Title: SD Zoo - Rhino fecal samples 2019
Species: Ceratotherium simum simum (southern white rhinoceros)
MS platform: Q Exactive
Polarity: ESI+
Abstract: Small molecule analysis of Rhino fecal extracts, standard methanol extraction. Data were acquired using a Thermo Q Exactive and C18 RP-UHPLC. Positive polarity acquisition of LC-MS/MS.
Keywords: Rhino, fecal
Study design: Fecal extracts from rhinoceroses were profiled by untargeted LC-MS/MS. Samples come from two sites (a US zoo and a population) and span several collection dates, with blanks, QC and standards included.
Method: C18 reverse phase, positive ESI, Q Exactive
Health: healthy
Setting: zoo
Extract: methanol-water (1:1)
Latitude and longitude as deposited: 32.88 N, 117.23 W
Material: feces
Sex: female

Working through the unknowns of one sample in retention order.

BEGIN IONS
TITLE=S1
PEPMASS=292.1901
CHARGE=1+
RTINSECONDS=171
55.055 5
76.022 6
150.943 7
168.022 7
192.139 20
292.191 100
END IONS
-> Ion formula probably C17H26NO3+. Estimated probability 0.57.
Fragment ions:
  292.191 C17H26NO3+ (precursor)
  192.139 C12H18NO+
  55.055 C4H7+

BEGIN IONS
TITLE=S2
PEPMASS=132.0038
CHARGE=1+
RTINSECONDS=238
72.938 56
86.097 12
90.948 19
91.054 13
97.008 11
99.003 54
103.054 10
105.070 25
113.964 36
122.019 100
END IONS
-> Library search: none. Formula: undetermined.

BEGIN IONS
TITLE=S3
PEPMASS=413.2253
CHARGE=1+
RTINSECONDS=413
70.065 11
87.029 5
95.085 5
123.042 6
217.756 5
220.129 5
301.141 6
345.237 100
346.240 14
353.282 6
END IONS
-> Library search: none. Formula: undetermined. Low-mass fragments fit 95.085 C7H11+, 70.065 C4H8N+.
